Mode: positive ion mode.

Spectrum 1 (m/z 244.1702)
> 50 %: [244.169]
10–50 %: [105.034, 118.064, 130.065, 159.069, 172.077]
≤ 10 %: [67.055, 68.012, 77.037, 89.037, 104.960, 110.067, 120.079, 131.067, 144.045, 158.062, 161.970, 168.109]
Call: Ion formula probably C16H22NO+. This scan alone may not settle the call. Elutes at 12.9 min.

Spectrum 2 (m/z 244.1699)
> 50 %: [244.169 [C16H22NO+ precursor]]
10–50 %: [130.065 [C9H8N+], 159.069 [C10H9NO+•], 172.075 [C11H10NO+ (C5H12 lost)], 173.082]
≤ 10 %: [84.081 [C5H10N+], 89.040, 92.064, 93.076, 105.053, 107.084, 114.043, 120.045 [C7H6NO+], 122.970, 131.067, 144.045 [C9H6NO+], 158.064, 160.074]
Call: Likely formula C16H21NO ([M+H]+, ion C16H22NO+). Likely class: Quinolines and derivatives. This scan alone may not settle the call. Elutes at 12.9 min.
Structure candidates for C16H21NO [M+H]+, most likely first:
  26% HHQ, CCCCCCCc1cc(=O)c2ccccc2[nH]1
  6% 2-(5-methylhexyl)-1H-quinolin-4-one, CC(C)CCCCc1cc(=O)c2ccccc2[nH]1
  68% none of these

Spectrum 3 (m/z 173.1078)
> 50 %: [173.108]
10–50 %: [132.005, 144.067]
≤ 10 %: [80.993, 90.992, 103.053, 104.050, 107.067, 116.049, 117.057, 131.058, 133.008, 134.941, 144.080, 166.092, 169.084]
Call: Ion formula probably C11H13N2+. This scan alone may not settle the call. Elutes at 12.9 min.

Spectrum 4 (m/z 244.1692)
> 50 %: [244.169 [C16H22NO+ precursor]]
10–50 %: [130.065 [C9H8N+], 159.069 [C10H9NO+•], 172.076 [C11H10NO+ (C5H12 lost)]]
≤ 10 %: [68.013 [C3H2NO+], 84.045 [C4H6NO+], 92.050 [C6H6N+], 103.053, 118.031, 120.044 [C7H6NO+], 130.050, 131.070, 144.045 [C9H6NO+], 146.065, 154.078, 160.070, 161.975, 173.081]
Call: Likely formula C16H21NO ([M+H]+, ion C16H22NO+). This scan alone may not settle the call. Elutes at 12.9 min.
Structure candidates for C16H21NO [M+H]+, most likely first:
  26% HHQ, CCCCCCCc1cc(=O)c2ccccc2[nH]1
  6% 2-(5-methylhexyl)-1H-quinolin-4-one, CC(C)CCCCc1cc(=O)c2ccccc2[nH]1
  68% none of these

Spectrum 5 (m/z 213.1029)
> 50 %: [170.084 [C11H10N2+•]]
10–50 %: [56.965, 63.023 [C5H3+], 77.005, 77.039 [C6H5+], 89.037, 91.055 [C7H7+], 97.063, 101.022, 116.064, 129.044 [C8H5N2+ (C5H8O lost)], 155.060 [C10H7N2+ (C3H6O lost)], 169.075 [C11H9N2+ (C2H4O lost)], 171.086, 198.082, 213.102 [C13H13N2O+ precursor]]
≤ 10 %: [70.066 [C4H8N+], 154.074]
Call: Likely formula C13H12N2O ([M+H]+, ion C13H13N2O+). This scan alone may not settle the call. Elutes at 12.9 min.
Structure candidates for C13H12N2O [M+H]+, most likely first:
  21% Harmine, COc1ccc2c(c1)[nH]c1c(C)nccc12
  6% 6-Methoxyharman, COc1ccc2[nH]c3c(C)nccc3c2c1
  73% none of these

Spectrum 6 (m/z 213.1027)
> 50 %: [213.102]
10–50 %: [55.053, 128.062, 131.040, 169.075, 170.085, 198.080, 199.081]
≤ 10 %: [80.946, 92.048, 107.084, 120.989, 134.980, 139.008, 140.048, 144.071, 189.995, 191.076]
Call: Likely formula C13H12N2O ([M+H]+, ion C13H13N2O+). Elutes at 12.9 min.

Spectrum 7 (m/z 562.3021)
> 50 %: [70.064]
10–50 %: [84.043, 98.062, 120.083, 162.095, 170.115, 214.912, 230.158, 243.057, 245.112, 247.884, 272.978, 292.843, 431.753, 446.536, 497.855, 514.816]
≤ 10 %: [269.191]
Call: Ion formula probably C31H40N5O5+. Elutes at 12.9 min.

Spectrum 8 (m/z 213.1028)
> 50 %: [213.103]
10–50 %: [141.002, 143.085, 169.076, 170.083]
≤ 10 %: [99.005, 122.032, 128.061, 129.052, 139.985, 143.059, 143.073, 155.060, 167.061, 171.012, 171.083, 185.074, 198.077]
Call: The ion is C13H13N2O+. This scan alone may not settle the call. Elutes at 12.9 min.

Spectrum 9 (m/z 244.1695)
> 50 %: [159.068 [C10H9NO+•], 172.076 [C11H10NO+ (C5H12 lost)], 244.169 [C16H22NO+ precursor]]
10–50 %: [57.069 [C4H9+], 70.063, 83.085 [C6H11+], 105.037, 119.085 [C9H11+], 120.045 [C7H6NO+], 130.066 [C9H8N+], 131.069, 144.044 [C9H6NO+], 152.110, 160.071]
≤ 10 %: [100.937, 128.052, 185.078]
Call: [M+H]+ of C16H21NO, probably HHQ, CCCCCCCc1cc(=O)c2ccccc2[nH]1. Likely class: Quinolines and derivatives. Elutes at 13.0 min.
Structure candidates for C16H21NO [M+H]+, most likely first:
  83% HHQ, CCCCCCCc1cc(=O)c2ccccc2[nH]1
  17% none of these

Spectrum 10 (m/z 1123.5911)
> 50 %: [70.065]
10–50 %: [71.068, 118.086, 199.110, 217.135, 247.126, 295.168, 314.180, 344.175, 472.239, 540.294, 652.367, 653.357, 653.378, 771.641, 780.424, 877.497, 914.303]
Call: By mass alone: 118.086 C5H12NO2+, 70.065 C4H8N+. Elutes at 13.0 min.

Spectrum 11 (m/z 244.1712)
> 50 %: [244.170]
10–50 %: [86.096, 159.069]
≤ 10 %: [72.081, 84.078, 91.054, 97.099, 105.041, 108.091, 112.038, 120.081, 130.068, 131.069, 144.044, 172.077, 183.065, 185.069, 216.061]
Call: By mass alone: 120.081 C8H10N+, 86.096 C5H12N+, 72.081 C4H10N+. Elutes at 13.0 min.

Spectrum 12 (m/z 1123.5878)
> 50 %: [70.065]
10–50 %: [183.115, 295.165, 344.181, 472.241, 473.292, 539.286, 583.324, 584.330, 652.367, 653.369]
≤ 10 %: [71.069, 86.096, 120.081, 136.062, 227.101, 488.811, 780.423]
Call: By mass alone: 136.062 C5H6N5+, 120.081 C8H10N+, 86.096 C5H12N+, 70.065 C4H8N+. Elutes at 13.0 min.

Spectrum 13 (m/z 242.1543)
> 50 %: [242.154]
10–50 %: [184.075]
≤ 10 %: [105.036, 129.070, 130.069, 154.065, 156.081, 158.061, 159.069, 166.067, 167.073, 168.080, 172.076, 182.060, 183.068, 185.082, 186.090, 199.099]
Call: Tentative formulas, best first: C16H20NO+, score 0.82. If right, neutral C16H19NO, [M+H]+. Assuming C16H20NO+: main product ions: 184.075 C12H10NO+, 172.076 C11H10NO+, 168.080 C12H10N+, 158.061 C10H8NO+, 156.081 C11H10N+, 154.065 C11H8N+, 129.070 C10H9+. Elutes at 13.0 min.

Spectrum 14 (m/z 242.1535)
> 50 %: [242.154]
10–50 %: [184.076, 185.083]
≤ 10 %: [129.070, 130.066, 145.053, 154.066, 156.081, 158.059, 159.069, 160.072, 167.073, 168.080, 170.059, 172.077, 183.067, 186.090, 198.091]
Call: By mass alone: 130.066 C9H8N+, 129.070 C10H9+. Elutes at 13.0 min.

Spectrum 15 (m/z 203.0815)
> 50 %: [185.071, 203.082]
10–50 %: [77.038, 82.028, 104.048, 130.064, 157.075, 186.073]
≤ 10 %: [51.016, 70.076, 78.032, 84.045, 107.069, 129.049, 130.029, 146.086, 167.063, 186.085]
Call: Tentatively Vasicinone, O=c1c2ccccc2nc2n1CCC2O (C11H10N2O2, [M+H]+). Elutes at 13.1 min.

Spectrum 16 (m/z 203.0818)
> 50 %: [185.072 [C11H9N2O+ (H2O lost)]]
10–50 %: [130.040, 130.064 [C9H8N+ (C2H3NO2 lost)], 157.075, 186.074, 203.082 [C11H11N2O2+ precursor]]
≤ 10 %: [66.034 [C4H4N+], 69.070, 75.022, 85.064, 92.056, 95.050, 105.044 [C6H5N2+ (C5H6O2 lost)], 113.035 [C4H5N2O2+ (C7H6 lost)], 118.054, 129.060, 131.068, 158.058]
Call: Tentatively Vasicinone, O=c1c2ccccc2nc2n1CCC2O or a related isomer (C11H10N2O2, [M+H]+). Elutes at 13.1 min.
Structure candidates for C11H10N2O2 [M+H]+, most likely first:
  39% Vasicinone, O=c1c2ccccc2nc2n1CCC2O
  61% none of these

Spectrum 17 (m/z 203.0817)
> 50 %: [185.070 [C11H9N2O+ (H2O lost)]]
10–50 %: [157.074, 203.082 [C11H11N2O2+ precursor]]
≤ 10 %: [54.033 [C3H4N+], 66.032, 77.037, 105.032, 114.035, 115.054 [C9H7+ (C2H4N2O2 lost)], 130.041, 130.066 [C9H8N+ (C2H3NO2 lost)], 140.050 [C10H6N+ (CH5NO2 lost)], 154.958, 155.062, 158.062, 159.062, 162.986, 175.053]
Call: Tentatively Vasicinone, O=c1c2ccccc2nc2n1CCC2O (C11H10N2O2, [M+H]+). This scan alone may not settle the call. Elutes at 13.1 min.
Structure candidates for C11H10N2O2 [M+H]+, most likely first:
  54% Vasicinone, O=c1c2ccccc2nc2n1CCC2O
  46% none of these

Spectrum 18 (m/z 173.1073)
> 50 %: [173.108 [C11H13N2+ precursor]]
10–50 %: [55.054 [C4H7+], 67.054 [C5H7+], 68.049 [C4H6N+], 85.000, 105.050, 106.065 [C7H8N+ (C4H5N lost)], 117.056, 130.064, 143.073 [C10H9N+•], 144.081 [C10H10N+ (CH3N lost)]]
≤ 10 %: [77.042, 88.016, 91.053, 115.053 [C9H7+ (C2H6N2 lost)], 125.040, 144.069 [C9H8N2+•], 170.889]
Call: Ion formula probably C11H13N2+. Elutes at 13.1 min.

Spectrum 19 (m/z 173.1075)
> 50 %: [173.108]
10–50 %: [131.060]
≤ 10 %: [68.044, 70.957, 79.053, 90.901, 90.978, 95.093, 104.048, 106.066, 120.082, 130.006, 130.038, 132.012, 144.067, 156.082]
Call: Ion formula probably C11H13N2+. This scan alone may not settle the call. Elutes at 13.1 min.

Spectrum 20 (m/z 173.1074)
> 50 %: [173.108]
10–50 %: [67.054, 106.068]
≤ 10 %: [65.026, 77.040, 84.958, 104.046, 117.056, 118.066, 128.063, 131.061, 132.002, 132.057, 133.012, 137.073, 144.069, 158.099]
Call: Ion formula probably C11H13N2+. Elutes at 13.1 min.

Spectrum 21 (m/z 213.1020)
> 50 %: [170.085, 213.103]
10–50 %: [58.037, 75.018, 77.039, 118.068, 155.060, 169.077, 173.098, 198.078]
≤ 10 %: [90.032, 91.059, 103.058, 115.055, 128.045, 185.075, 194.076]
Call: The ion is C13H13N2O+. This scan alone may not settle the call. Elutes at 13.1 min.

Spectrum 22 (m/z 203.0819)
> 50 %: [185.070 [C11H9N2O+ (H2O lost)], 203.081 [C11H11N2O2+ precursor]]
10–50 %: [77.038 [C6H5+], 82.031, 89.038 [C7H5+], 102.033 [C7H4N+], 105.045 [C6H5N2+ (C5H6O2 lost)], 130.039, 130.064, 131.035, 141.035, 155.062, 158.058, 167.061 [C11H7N2+ (2 H2O lost)], 175.050 [C9H7N2O2+ (C2H4 lost)], 175.115, 186.077]
≤ 10 %: [143.059 [C9H7N2+ (C2H4O2 lost)]]
Call: Tentatively Vasicinone, O=c1c2ccccc2nc2n1CCC2O (C11H10N2O2, [M+H]+). Likely class: Diazanaphthalenes. Elutes at 13.2 min.
Structure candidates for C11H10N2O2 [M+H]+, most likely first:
  58% Vasicinone, O=c1c2ccccc2nc2n1CCC2O
  42% none of these

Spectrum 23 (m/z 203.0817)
> 50 %: [185.071 [C11H9N2O+ (H2O lost)]]
10–50 %: [77.039 [C6H5+], 103.056, 130.066 [C9H8N+ (C2H3NO2 lost)], 203.081 [C11H11N2O2+ precursor]]
≤ 10 %: [90.046, 95.047, 104.049 [C7H6N+ (C4H5NO2 lost)], 116.061, 118.053, 129.047, 130.043, 131.049 [C9H7O+ (C2H4N2O lost)], 139.076, 145.040 [C8H5N2O+ (C3H6O lost)], 158.074, 161.097, 186.078]
Call: Likely formula C11H10N2O2 ([M+H]+, ion C11H11N2O2+). Elutes at 13.2 min.
Structure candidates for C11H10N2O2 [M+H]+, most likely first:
  35% Vasicinone, O=c1c2ccccc2nc2n1CCC2O
  65% none of these

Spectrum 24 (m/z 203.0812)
> 50 %: [185.071 [C11H9N2O+ (H2O lost)]]
10–50 %: [77.038 [C6H5+], 161.097, 167.060 [C11H7N2+ (2 H2O lost)], 184.064 [C11H8N2O+•], 186.075, 203.081 [C11H11N2O2+ precursor]]
≤ 10 %: [53.039 [C4H5+], 67.044, 78.045, 89.038 [C7H5+], 91.055, 128.051, 129.047, 130.063, 145.063, 162.099, 185.023]
Call: Tentatively Vasicinone, O=c1c2ccccc2nc2n1CCC2O (C11H10N2O2, [M+H]+). This scan alone may not settle the call. Elutes at 13.2 min.
Structure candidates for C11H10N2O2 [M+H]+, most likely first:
  61% Vasicinone, O=c1c2ccccc2nc2n1CCC2O
  39% none of these

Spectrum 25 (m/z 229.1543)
> 50 %: [57.069 [C4H9+], 59.049 [C3H7O+], 128.069, 145.097 [C6H13N2O2+ (C5H8O lost)]]
10–50 %: [55.055, 58.065 [C3H8N+], 81.069 [C6H9+], 83.073, 85.066, 163.941, 168.055, 169.097 [C8H13N2O2+ (C3H8O lost)]]
≤ 10 %: [45.033 [C2H5O+], 84.083, 94.067, 145.928, 151.039, 185.102]
Call: Likely formula C11H20N2O3 ([M+H]+, ion C11H21N2O3+). This scan alone may not settle the call. Elutes at 13.3 min.

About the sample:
Species: Pseudomonas aeruginosa
MS platform: timsTOF Pro
Study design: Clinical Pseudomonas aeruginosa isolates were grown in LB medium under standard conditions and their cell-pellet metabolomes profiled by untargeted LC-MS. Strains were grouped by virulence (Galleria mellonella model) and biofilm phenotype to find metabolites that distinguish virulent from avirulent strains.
Extract: methanol
Time: grown to OD600 about 2
Method: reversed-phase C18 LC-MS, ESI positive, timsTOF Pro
Strain: isolate MHH16798
Medium: LB medium
Material: bacterial cell pellet
Study: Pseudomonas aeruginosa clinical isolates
